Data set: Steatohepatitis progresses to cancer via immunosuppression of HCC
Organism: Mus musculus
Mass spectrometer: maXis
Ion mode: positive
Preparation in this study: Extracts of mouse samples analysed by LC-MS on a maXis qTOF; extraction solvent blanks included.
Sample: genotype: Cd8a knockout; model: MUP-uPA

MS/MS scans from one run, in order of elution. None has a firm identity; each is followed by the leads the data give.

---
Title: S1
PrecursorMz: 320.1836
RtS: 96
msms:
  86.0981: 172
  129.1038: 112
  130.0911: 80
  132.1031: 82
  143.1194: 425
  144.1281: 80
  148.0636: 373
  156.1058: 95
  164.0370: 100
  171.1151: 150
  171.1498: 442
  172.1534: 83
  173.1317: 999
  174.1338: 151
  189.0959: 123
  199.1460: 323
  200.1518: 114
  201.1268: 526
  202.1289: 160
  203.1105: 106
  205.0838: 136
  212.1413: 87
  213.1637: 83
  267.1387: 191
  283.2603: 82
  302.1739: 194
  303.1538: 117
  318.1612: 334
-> Ion C13H26N3O6+, likely [M+H]+ of C13H25N3O6; structure open. A better scan would help confirm this.
Fragment ions: 86.0981 C5H12N+; 129.1038 C6H13N2O+ (C7H13NO5 lost); 132.1031 C6H14NO2+ (C7H12N2O4 lost); 143.1194 C7H15N2O+ (C6H11NO5 lost); 164.0370 C8H6NO3+ (C5H20N2O3 lost); 171.1151 C8H15N2O2+ (C5H11NO4 lost); 171.1498 C9H19N2O+ (C4H7NO5 lost); 173.1317 C8H17N2O2+ (C5H9NO4 lost); 199.1460 C10H19N2O2+ (C3H7NO4 lost); 201.1268 C9H17N2O3+ (C4H9NO3 lost); 205.0838 C7H13N2O5+ (C6H13NO lost); 212.1413 C10H18N3O2+ (C3H8O4 lost); 213.1637 C11H21N2O2+ (C2H5NO4 lost); 267.1387 C13H19N2O4+ (2 H2O + NH3 lost); 302.1739 C13H24N3O5+ (H2O lost); 303.1538 C13H23N2O6+ (NH3 lost)

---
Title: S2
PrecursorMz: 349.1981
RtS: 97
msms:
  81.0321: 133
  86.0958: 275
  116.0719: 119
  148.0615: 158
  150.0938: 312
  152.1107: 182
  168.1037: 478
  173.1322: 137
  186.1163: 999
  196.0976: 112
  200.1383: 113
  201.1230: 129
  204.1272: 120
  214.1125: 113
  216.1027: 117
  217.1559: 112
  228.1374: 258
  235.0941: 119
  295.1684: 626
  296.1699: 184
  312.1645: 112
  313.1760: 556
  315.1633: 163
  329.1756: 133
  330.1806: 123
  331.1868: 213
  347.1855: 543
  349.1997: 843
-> Losses from the precursor: H2O to 331.1868, 2 H2O to 313.1760, 3 H2O to 295.1684, C5H8O4 to 217.1559. By mass alone: 116.0719 C5H10NO2+, 86.0958 C5H12N+. Commonly read as 86.0958 (leucine or isoleucine immonium), though other structures fit. Formula candidates: C15H29N2O7+ (88% of fragment height). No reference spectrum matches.

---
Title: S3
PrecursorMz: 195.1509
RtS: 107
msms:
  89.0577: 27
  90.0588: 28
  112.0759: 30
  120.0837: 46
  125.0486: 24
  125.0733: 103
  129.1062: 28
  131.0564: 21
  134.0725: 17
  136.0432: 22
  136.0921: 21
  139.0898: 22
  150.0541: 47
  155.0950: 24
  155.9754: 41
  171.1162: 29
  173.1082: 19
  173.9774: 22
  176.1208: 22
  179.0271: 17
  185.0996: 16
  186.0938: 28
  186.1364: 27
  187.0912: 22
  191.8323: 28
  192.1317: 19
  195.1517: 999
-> Best ion formula, uncertain: C11H19N2O+. This ion alone may not settle the call.

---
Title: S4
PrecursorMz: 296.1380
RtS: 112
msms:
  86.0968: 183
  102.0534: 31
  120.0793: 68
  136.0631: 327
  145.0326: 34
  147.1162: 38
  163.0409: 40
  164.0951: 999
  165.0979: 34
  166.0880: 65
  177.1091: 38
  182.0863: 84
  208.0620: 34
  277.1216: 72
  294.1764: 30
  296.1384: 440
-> [M+H]+ of C12H17N5O4; a weak lead is N6,N6-Dimethyladenosine, CN(C)c1ncnc2c1ncn2C1OC(CO)C(O)C1O or something close to it. Class: Purine nucleosides.
Candidates for C12H17N5O4 [M+H]+, with the chance of each: 30% n6-ethyladenosine, CCNc1ncnc2c1ncn2C1OC(CO)C(O)C1O; 7% N6,N6-Dimethyladenosine, CN(C)c1ncnc2c1ncn2C1OC(CO)C(O)C1O; 63% none of these
Fragment ions: 86.0968 C5H12N+; 163.0409 C9H7O3+ (C3H11N5O lost); 164.0951 C7H10N5+ (C5H8O4 lost); 166.0880 C9H12NO2+ (C3H6N4O2 lost); 296.1384 C12H18N5O4+ (precursor)

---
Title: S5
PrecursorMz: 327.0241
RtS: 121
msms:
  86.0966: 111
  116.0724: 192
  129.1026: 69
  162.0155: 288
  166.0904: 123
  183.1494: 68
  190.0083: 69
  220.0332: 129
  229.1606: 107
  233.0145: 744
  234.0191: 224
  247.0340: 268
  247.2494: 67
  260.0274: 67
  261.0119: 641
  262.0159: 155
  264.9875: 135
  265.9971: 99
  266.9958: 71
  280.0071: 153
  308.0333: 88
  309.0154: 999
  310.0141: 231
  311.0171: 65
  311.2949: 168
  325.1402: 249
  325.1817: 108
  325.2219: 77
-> Tentatively Hirudonucleodisulfide b, CSc1c(C(O)CO)sc2nc3[nH]c(=O)[nH]c(=O)c3nc12 (C11H10N4O4S2, [M+H]+).
Candidates for C11H10N4O4S2 [M+H]+, with the chance of each: 68% Hirudonucleodisulfide b, CSc1c(C(O)CO)sc2nc3[nH]c(=O)[nH]c(=O)c3nc12; 32% none of these
Fragment ions: 233.0145 C9H5N4O2S+ (C2H6O2S lost); 264.9875 C9H5N4O2S2+ (C2H6O2 lost); 309.0154 C11H9N4O3S2+ (H2O lost)

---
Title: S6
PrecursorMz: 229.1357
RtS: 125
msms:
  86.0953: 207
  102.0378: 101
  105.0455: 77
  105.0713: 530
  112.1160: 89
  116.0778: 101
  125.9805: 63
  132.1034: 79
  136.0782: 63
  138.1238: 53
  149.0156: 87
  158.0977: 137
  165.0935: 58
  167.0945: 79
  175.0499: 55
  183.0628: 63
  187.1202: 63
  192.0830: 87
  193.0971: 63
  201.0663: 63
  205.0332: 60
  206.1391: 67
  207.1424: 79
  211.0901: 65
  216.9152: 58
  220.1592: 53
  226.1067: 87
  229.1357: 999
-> By mass alone: 86.0953 C5H12N+. Commonly read as 86.0953 (leucine or isoleucine immonium), though other structures fit. Formula candidates: C14H17N2O+ (29% of fragment height). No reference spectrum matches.

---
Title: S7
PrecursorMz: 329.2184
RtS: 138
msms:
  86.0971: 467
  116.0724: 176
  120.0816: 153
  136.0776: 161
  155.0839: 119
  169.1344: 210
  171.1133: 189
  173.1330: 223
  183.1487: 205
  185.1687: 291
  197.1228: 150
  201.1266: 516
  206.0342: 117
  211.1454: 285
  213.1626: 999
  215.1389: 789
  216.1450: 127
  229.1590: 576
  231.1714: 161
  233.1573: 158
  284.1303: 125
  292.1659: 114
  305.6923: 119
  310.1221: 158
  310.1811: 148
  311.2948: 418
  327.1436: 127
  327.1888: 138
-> By mass alone: 116.0724 C5H10NO2+, 86.0971 C5H12N+. Commonly read as 86.0971 (leucine or isoleucine immonium), though other structures fit. No confident formula. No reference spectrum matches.

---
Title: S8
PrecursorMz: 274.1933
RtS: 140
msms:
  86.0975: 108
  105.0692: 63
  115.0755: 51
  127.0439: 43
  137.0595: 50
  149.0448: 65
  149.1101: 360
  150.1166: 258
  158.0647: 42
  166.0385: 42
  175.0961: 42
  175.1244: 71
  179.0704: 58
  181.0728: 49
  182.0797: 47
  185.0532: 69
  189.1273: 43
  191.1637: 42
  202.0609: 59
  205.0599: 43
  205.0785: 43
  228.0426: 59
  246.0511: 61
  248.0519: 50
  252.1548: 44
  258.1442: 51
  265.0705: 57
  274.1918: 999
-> Best ion formula, uncertain: C12H25N4O3+. The selected precursor is its M+1 isotope peak.

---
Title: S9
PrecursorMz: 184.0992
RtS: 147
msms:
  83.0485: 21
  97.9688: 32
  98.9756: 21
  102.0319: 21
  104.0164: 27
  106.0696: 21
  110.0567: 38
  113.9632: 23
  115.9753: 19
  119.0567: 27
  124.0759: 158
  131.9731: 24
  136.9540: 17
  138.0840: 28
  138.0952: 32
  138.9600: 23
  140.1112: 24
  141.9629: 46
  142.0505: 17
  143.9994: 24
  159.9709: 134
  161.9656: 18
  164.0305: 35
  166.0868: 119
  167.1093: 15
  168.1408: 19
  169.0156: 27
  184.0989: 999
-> Best ion formula, uncertain: C9H14NO3+.

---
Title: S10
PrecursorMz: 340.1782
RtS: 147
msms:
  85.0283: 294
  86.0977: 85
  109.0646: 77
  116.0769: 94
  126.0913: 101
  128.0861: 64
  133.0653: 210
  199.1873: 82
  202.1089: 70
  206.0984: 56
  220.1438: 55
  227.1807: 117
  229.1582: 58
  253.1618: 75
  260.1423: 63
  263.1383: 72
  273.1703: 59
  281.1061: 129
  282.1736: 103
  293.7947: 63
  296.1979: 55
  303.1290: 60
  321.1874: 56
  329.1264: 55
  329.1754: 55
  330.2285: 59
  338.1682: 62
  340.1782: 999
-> Losses from the precursor: C3H9N to 281.1061. By mass alone: 86.0977 C5H12N+. Commonly read as 86.0977 (leucine or isoleucine immonium), though other structures fit. No confident formula. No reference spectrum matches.

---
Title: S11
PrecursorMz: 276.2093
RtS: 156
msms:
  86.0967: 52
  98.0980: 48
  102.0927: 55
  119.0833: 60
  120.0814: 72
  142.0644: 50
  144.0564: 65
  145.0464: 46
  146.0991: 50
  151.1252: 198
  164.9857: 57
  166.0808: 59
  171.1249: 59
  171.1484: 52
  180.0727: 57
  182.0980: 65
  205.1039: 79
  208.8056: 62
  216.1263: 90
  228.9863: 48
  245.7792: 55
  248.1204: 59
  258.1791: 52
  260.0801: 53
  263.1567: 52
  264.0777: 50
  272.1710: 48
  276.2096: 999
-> By mass alone: 151.1252 C9H15N2+, 98.0980 C6H12N+, 86.0967 C5H12N+. Commonly read as 86.0967 (leucine or isoleucine immonium), though other structures fit. No confident formula. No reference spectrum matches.

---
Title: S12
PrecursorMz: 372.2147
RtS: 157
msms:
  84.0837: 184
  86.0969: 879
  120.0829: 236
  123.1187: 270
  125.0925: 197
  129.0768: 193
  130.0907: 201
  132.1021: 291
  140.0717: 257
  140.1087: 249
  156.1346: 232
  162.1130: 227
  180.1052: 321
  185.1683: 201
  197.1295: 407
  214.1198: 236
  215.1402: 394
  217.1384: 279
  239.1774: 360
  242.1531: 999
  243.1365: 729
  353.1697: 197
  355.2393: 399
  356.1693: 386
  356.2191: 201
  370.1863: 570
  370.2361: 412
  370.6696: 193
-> By mass alone: 123.1187 C9H15+, 86.0969 C5H12N+. Commonly read as 86.0969 (leucine or isoleucine immonium), though other structures fit. No confident formula. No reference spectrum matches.

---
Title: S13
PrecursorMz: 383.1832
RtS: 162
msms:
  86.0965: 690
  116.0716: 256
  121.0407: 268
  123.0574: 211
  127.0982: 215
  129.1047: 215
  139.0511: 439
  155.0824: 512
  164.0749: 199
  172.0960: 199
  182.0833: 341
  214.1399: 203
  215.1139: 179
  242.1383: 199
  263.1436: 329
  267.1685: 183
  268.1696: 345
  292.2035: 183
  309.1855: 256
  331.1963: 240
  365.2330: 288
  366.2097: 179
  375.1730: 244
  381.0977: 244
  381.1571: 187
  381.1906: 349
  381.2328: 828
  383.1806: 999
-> Losses from the precursor: C2H2O3 to 309.1855. By mass alone: 116.0716 C5H10NO2+, 86.0965 C5H12N+. Commonly read as 86.0965 (leucine or isoleucine immonium), though other structures fit. No confident formula. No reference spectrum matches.

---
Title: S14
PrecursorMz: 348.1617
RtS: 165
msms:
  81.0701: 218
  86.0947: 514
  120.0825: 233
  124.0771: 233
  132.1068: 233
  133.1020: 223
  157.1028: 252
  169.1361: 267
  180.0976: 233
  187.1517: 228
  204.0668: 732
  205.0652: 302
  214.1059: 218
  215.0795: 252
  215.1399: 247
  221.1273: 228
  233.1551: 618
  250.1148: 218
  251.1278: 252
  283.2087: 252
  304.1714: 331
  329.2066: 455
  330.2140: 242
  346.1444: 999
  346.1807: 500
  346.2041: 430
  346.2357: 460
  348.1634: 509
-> Losses from the precursor: CO2 to 304.1714. No confident formula. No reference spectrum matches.

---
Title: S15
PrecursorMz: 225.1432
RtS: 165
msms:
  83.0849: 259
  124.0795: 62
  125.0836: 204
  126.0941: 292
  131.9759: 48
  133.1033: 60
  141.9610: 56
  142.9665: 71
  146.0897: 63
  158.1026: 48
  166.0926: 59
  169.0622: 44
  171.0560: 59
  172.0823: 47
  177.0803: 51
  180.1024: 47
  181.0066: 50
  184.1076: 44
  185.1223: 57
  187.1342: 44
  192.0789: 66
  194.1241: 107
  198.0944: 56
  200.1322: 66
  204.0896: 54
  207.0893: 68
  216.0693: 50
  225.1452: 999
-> By mass alone: 83.0849 C6H11+. No confident formula. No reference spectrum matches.

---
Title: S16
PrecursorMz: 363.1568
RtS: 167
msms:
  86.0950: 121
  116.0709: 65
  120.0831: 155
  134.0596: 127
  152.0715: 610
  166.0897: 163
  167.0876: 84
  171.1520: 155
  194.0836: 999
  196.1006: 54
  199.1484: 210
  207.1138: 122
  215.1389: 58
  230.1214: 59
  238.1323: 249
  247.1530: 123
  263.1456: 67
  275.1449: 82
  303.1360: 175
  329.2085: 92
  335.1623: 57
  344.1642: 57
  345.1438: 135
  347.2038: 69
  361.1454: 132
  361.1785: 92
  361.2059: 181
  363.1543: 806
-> Best ion formula, uncertain: C18H23N2O6+.
Fragment ions: 116.0709 C5H10NO2+; 120.0831 C8H10N+; 134.0596 C8H8NO+; 152.0715 C8H10NO2+; 167.0876 C13H11+ (C5H12N2O6 lost); 194.0836 C10H12NO3+ (C8H11NO3 lost); 199.1484 C15H19+ (C3H4N2O6 lost); 207.1138 C11H15N2O2+ (C7H8O4 lost); 215.1389 C10H19N2O3+ (C8H4O3 lost); 230.1214 C14H16NO2+ (C4H7NO4 lost); 303.1360 C16H19N2O4+ (C2H4O2 lost); 335.1623 C17H23N2O5+ (CO lost); 345.1438 C18H21N2O5+ (H2O lost); 363.1543 C18H23N2O6+ (precursor)

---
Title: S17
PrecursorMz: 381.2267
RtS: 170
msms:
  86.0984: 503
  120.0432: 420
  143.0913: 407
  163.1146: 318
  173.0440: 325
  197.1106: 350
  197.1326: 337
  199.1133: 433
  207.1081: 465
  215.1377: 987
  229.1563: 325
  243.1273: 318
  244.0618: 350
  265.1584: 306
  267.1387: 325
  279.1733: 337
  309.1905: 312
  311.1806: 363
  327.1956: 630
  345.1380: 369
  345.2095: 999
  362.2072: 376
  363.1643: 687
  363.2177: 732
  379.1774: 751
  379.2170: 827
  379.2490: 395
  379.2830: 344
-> Losses from the precursor: H2O to 363.2177, 2 H2O to 345.2095, 3 H2O to 327.1956. By mass alone: 86.0984 C5H12N+. Commonly read as 86.0984 (leucine or isoleucine immonium), though other structures fit. No confident formula. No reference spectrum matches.

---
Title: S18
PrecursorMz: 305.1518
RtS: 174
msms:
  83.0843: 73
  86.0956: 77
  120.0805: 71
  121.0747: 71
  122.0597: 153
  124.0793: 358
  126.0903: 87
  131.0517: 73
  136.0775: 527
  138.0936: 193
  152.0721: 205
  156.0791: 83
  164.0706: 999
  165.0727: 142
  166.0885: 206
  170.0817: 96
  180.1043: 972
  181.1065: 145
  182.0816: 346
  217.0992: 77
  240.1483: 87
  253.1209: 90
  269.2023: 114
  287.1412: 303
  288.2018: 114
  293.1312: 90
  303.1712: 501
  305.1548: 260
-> Best ion formula, uncertain: C16H21N2O4+.
Fragment ions: 83.0843 C6H11+; 86.0956 C5H12N+; 120.0805 C8H10N+ (C8H11NO4 lost); 122.0597 C7H8NO+ (C9H13NO3 lost); 131.0517 C9H7O+ (C7H14N2O3 lost); 136.0775 C8H10NO+ (C8H11NO3 lost); 138.0936 C8H12NO+ (C8H9NO3 lost); 152.0721 C8H10NO2+ (C8H11NO2 lost); 164.0706 C9H10NO2+ (C7H11NO2 lost); 166.0885 C9H12NO2+ (C7H9NO2 lost); 170.0817 C8H12NO3+ (C8H9NO lost); 180.1043 C10H14NO2+ (C6H7NO2 lost); 182.0816 C9H12NO3+ (C7H9NO lost); 217.0992 C12H13N2O2+ (C4H8O2 lost); 253.1209 C12H17N2O4+ (C4H4 lost); 287.1412 C16H19N2O3+ (H2O lost); 305.1548 C16H21N2O4+ (precursor)

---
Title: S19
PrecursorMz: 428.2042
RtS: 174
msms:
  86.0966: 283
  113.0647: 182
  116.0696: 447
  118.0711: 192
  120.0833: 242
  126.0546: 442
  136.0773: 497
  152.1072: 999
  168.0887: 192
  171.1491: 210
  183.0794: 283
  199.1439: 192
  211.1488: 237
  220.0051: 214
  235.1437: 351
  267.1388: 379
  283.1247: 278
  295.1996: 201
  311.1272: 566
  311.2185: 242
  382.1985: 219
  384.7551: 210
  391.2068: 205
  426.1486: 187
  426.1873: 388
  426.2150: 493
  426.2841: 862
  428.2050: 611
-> Losses from the precursor: CH2O2 to 382.1985. By mass alone: 86.0966 C5H12N+. Commonly read as 86.0966 (leucine or isoleucine immonium), though other structures fit. No confident formula. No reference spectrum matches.
